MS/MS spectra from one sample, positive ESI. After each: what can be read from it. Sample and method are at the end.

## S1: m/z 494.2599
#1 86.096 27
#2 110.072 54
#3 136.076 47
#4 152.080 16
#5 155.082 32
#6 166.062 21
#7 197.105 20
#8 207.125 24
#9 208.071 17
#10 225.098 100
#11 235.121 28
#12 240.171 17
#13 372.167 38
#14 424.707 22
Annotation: By mass alone: 86.096 C5H12N+. Possible markers: 86.096 (leucine or isoleucine immonium). Eluted at 240 s.

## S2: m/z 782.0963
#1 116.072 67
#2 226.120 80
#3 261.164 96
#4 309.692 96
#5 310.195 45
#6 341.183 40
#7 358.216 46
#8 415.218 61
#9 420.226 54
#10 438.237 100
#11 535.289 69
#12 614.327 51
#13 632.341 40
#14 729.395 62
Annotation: By mass alone: 116.072 C5H10NO2+. Eluted at 240 s.

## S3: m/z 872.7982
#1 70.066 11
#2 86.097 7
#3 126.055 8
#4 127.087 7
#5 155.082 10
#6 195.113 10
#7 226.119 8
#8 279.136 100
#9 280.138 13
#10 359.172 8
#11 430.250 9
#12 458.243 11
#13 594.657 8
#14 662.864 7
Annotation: By mass alone: 86.097 C5H12N+, 70.066 C4H8N+. Eluted at 242 s.

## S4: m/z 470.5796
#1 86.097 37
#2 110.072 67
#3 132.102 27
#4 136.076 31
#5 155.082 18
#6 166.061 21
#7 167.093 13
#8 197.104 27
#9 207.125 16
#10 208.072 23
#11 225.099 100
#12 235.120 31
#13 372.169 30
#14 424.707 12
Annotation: By mass alone: 86.097 C5H12N+. Possible markers: 86.097 (leucine or isoleucine immonium). Eluted at 242 s.

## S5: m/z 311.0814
#1 92.050 16 (C6H6N+ (*c1ccc(N)cc1))
#2 108.045 40 (C6H6NO+)
#3 127.051 4 (C5H7N2O2+ (C7H8N2O2S lost))
#4 141.054 4
#5 154.061 10 (C6H8N3O2+ (*Nc1cc(OC)nc(OC)n1))
#6 155.069 7
#7 156.012 41 (C6H6NO2S+ (*S(=O)(=O)c1ccc(N)cc1))
#8 156.077 100 (C6H10N3O2+ (*Nc1cc(OC)nc(OC)n1))
#9 157.080 7
#10 173.059 10
#11 218.024 10 (C6H8N3O4S+ (*S(=O)(=O)Nc1cc(OC)nc(OC)n1))
#12 230.080 5
#13 245.103 13 (C12H13N4O2+ (H2O2S lost))
#14 311.081 20 (C12H15N4O4S+ (precursor))
Annotation: [M+H]+ of C12H14N4O4S, probably Sulfadimethoxine, COc1cc(NS(=O)(=O)c2ccc(N)cc2)nc(OC)n1. Class: Benzene and substituted derivatives. Estimated probability 0.79. Eluted at 243 s.
Ranked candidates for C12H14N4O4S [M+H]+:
  Sulfadimethoxine, COc1cc(NS(=O)(=O)c2ccc(N)cc2)nc(OC)n1, p=79%
  sulphamoprine, COc1cc(OC)nc(NS(=O)(=O)c2ccc(N)cc2)n1, p=9%
  Sulfadoxine, COc1ncnc(NS(=O)(=O)c2ccc(N)cc2)c1OC, p=5%
  other, p=7%

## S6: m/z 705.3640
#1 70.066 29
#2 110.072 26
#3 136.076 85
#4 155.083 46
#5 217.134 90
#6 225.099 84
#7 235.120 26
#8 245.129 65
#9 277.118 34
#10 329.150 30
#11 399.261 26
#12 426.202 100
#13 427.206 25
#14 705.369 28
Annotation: By mass alone: 70.066 C4H8N+. Possible markers: 70.066 (proline immonium). Eluted at 243 s.

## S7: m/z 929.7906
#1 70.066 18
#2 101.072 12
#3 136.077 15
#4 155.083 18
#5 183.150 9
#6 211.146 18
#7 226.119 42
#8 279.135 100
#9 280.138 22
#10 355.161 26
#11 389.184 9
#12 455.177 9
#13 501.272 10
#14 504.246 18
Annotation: By mass alone: 101.072 C4H9N2O+, 70.066 C4H8N+. Possible markers: 70.066 (proline immonium). Eluted at 245 s.

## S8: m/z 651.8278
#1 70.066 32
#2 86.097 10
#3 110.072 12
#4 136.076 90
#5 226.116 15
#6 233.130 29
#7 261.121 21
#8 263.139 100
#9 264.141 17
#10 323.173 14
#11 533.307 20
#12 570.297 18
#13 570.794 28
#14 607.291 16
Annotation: By mass alone: 86.097 C5H12N+, 70.066 C4H8N+. Possible markers: 70.066 (proline immonium). Eluted at 245 s.

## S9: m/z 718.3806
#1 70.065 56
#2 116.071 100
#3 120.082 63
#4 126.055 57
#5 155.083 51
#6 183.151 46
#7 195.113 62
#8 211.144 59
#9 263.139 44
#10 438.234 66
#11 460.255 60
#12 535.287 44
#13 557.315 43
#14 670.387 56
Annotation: By mass alone: 116.071 C5H10NO2+, 70.065 C4H8N+. Possible markers: 70.065 (proline immonium). Eluted at 248 s.

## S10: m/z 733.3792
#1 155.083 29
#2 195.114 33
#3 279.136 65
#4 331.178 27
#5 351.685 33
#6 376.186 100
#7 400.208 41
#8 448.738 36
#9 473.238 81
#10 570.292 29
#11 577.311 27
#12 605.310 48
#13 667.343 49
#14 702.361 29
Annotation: Unknown. Eluted at 248 s.

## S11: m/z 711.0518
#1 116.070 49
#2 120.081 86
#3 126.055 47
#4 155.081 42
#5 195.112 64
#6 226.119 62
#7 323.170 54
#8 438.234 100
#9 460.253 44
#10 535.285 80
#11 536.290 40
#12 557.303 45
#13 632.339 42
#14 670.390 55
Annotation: By mass alone: 116.070 C5H10NO2+. Eluted at 249 s.

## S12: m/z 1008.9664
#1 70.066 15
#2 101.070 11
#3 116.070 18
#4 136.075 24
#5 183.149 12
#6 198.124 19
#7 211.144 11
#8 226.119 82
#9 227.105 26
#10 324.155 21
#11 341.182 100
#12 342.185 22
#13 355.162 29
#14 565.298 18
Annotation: By mass alone: 116.070 C5H10NO2+, 101.070 C4H9N2O+, 70.066 C4H8N+. Possible markers: 70.066 (proline immonium). Eluted at 249 s.

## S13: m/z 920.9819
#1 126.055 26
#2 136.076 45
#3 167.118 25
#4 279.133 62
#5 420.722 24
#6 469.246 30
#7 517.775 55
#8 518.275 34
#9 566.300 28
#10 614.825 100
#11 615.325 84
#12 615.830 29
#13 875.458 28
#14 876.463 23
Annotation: Not annotated. Eluted at 250 s.

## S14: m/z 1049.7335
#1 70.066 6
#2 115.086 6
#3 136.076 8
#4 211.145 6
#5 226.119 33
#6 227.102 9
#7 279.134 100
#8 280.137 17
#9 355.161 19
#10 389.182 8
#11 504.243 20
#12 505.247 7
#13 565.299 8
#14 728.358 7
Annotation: By mass alone: 115.086 C5H11N2O+, 70.066 C4H8N+. Eluted at 251 s.

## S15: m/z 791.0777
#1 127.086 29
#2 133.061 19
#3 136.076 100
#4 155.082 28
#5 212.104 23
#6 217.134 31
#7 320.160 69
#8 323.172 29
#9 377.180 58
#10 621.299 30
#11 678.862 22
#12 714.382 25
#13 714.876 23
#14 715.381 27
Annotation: Unassigned. Eluted at 251 s.

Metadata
Organism: Homo sapiens
MS platform: maXis
Study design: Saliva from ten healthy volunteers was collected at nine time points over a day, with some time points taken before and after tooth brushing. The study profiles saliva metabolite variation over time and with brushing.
Material: saliva
Treatment: after tooth brushing
Time: time point 9
Extract: methanol
Study: SEED - Saliva Metabolomics
